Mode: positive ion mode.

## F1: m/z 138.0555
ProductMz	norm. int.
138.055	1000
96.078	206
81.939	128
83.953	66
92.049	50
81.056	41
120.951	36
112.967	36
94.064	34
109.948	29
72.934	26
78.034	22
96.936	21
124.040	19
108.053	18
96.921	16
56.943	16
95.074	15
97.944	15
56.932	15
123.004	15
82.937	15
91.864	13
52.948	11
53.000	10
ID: The ion is C7H8NO2+. This scan alone may not settle the call. It comes off at 0.1 min.

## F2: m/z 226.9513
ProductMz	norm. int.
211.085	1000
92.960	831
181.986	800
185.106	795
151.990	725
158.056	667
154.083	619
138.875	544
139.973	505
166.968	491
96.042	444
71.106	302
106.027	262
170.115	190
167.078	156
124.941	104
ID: Likely inorganic or metal-containing ion. This scan alone may not settle the call. It comes off at 0.4 min.

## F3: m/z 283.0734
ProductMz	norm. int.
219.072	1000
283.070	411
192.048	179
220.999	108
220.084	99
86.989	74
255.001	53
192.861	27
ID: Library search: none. Candidate ion formulas, none certain: C12H15N2O4S+ (score 0.71, explains 86%). Top candidate: [M+H]+ of C12H14N2O4S. Under C12H15N2O4S+: fragment formulas: 220.999 C9H5N2O3S+, 192.048 C10H10NOS+, 86.989 C3H3OS+. It comes off at 0.4 min.

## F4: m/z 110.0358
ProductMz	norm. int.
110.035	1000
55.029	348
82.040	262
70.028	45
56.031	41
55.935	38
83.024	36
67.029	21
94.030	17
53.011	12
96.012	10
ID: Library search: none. No confident formula. Mass differences fit CO to 82.040. By mass alone: 83.024 C3H3N2O+, 67.029 C3H3N2+, 55.029 C2H3N2+. It comes off at 0.4 min.

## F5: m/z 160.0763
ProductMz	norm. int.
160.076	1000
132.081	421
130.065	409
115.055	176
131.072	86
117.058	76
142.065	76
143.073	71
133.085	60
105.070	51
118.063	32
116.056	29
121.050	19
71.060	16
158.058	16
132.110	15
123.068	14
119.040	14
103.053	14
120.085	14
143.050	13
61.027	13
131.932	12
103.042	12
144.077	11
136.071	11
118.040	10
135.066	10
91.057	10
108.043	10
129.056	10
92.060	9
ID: Tentatively quinolin-4-ylmethanol, OCc1ccnc2ccccc12 (C10H9NO, [M+H]+). Likely class: Quinolines and derivatives. It comes off at 0.5 min.
Annotated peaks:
- 160.076 C10H10NO+ precursor
- 142.065 C10H8N+
- 132.081 C9H10N+
- 130.065 C9H8N+
- 115.055 C9H7+
- 105.070 C8H9+
Chance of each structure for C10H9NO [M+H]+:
- quinolin-4-ylmethanol, OCc1ccnc2ccccc12 0.58
- something else 0.42

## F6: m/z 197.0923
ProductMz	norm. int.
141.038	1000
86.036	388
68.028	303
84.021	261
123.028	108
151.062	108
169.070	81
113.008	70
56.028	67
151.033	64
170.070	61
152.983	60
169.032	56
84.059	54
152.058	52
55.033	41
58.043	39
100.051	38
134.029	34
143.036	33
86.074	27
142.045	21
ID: The ion is C9H13N2O3+. This scan alone may not settle the call. It comes off at 0.8 min.

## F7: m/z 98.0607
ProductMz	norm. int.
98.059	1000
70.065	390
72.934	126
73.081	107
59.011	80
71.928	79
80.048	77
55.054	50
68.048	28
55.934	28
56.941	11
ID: Ion C5H8NO+, likely [M+H]+ of C5H7NO; structure open. This scan alone may not settle the call. It comes off at 1.2 min.
Annotated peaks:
- 98.059 C5H8NO+ precursor
- 80.048 C5H6N+
- 70.065 C4H8N+
- 68.048 C4H6N+
- 55.054 C4H7+
Chance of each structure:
- 3,4-dihydro-2H-pyrrole-5-carbaldehyde, O=CC1=NCCC1 as [M+H]+ 0.11
- Proline, O=C(O)C1CCCN1 as [M+H-H2O]+ 0.06
- 5-methyl-6H-1,3-oxazine, CC1=CN=COC1 as [M+H]+ 0.03
- something else 0.80

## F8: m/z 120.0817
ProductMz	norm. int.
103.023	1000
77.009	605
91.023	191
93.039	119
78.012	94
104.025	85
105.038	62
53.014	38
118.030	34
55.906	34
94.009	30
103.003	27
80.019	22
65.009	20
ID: Tentative composition C8H10N+. Much of the strong signal is not assigned to this ion. It comes off at 1.3 min.

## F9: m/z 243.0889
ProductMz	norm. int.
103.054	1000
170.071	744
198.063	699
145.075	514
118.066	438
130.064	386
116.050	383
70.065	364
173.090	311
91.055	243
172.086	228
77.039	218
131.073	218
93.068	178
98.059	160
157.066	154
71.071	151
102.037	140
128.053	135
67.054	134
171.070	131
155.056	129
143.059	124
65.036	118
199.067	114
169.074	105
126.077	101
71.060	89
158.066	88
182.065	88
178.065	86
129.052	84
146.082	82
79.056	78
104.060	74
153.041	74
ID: Tentatively lumichrome, Cc1cc2nc3[nH]c(=O)[nH]c(=O)c3nc2cc1C (C12H10N4O2, [M+H]+). It comes off at 1.3 min.
Annotated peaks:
- 172.086 C10H10N3+
- 170.071 C10H8N3+
- 169.074 C11H9N2+
- 155.056 C5H7N4O2+
- 153.041 C5H5N4O2+
- 145.075 C9H9N2+
- 143.059 C9H7N2+
- 130.064 C9H8N+
- 118.066 C8H8N+
- 116.050 C8H6N+
- 103.054 C8H7+
- 91.055 C7H7+
- 77.039 C6H5+
- 67.054 C5H7+
Chance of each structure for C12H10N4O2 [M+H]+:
- lumichrome, Cc1cc2nc3[nH]c(=O)[nH]c(=O)c3nc2cc1C 0.61
- 8,9-dimethyl-1H-pyrimido[5,4-c]cinnoline-2,4-dione, Cc1cc2nnc3c(=O)[nH]c(=O)[nH]c3c2cc1C 0.08
- Cc1cc2nc3[nH]c(=O)c(=O)[nH]c3nc2cc1C 0.05
- 6,9-dimethyl-1H-benzo[g]pteridine-2,4-dione, Cc1ccc(C)c2nc3c(=O)[nH]c(=O)[nH]c3nc12 0.05
- something else 0.21

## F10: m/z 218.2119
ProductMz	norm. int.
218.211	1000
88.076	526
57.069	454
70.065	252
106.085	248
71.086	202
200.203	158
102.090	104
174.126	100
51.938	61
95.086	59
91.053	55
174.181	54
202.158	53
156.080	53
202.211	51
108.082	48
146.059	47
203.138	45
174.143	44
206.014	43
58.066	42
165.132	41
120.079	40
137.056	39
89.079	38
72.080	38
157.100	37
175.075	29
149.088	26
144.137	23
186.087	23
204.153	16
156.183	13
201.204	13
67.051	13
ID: Tentatively 2-[2-hydroxyethyl(octyl)amino]ethanol, CCCCCCCCN(CCO)CCO (C12H27NO2, [M+H]+). Likely class: Organonitrogen compounds. It comes off at 1.4 min.
Annotated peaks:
- 218.211 C12H28NO2+ precursor
- 144.137 C8H18NO+
- 106.085 C4H12NO2+
- 102.090 C5H12NO+
- 95.086 C7H11+
- 88.076 C4H10NO+
- 72.080 C4H10N+
- 71.086 C5H11+
- 70.065 C4H8N+
- 58.066 C3H8N+
- 57.069 C4H9+
Chance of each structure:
- 2-[2-hydroxyethyl(octyl)amino]ethanol, CCCCCCCCN(CCO)CCO as [M+H]+ 0.56
- Dodecanoic acid, CCCCCCCCCCCC(=O)O as [M+NH4]+ 0.07
- something else 0.37

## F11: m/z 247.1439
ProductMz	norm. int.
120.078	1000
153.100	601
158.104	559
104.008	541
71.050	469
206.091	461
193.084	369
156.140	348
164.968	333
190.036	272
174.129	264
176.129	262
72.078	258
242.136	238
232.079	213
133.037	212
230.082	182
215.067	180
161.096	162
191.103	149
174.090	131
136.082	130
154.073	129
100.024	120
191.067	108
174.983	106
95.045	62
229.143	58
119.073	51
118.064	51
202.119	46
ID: Tentative composition C14H19N2O2+. This scan alone may not settle the call. Much of the strong signal is not assigned to this ion. It comes off at 1.4 min.

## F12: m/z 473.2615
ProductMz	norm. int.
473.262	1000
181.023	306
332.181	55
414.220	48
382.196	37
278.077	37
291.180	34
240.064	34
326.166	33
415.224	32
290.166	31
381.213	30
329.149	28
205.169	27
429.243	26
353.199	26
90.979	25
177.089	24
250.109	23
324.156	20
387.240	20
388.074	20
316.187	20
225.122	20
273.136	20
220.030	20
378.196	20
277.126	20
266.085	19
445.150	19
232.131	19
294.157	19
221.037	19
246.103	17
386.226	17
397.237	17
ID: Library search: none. Candidate ion formulas, none certain: C24H38N2NaO6+ (score 0.08, explains 100%). Mass differences fit C3H9NO2 to 382.196. It comes off at 1.4 min.

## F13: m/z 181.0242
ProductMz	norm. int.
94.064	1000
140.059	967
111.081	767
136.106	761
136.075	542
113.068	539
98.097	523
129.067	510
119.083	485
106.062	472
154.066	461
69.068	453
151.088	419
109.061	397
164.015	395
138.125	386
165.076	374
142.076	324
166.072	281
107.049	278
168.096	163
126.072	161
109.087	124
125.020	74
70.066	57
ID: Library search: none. No confident formula. By mass alone: 69.068 C5H9+. It comes off at 1.4 min.

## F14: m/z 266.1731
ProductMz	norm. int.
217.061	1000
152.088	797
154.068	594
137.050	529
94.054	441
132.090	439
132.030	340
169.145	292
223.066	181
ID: Tentative composition C15H24NO3+. This scan alone may not settle the call. It comes off at 1.5 min.

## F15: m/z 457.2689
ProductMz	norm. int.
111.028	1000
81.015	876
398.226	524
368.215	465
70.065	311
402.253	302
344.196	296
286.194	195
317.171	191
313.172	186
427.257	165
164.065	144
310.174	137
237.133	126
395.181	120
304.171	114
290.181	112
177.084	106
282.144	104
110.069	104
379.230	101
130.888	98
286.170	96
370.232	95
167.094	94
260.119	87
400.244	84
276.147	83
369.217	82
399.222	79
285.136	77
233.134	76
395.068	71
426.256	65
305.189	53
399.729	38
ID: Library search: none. No confident formula. Mass differences fit CH2O to 427.257. By mass alone: 70.065 C4H8N+. Often a marker: 70.065 (proline immonium); isomers are possible. It comes off at 1.5 min.

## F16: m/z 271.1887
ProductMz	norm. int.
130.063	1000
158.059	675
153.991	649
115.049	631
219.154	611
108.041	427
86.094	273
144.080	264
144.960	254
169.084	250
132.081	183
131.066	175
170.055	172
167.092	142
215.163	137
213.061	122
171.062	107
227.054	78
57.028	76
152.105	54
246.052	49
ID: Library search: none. No confident formula. By mass alone: 132.081 C9H10N+. It comes off at 1.5 min.

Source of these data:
Organism: Antarctic bacteria
Acquired on: Agilent QTOF
Preparation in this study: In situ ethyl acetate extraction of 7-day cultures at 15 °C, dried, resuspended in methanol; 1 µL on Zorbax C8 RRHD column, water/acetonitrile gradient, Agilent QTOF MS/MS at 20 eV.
Treatment: untreated control
Medium: M1
Dataset: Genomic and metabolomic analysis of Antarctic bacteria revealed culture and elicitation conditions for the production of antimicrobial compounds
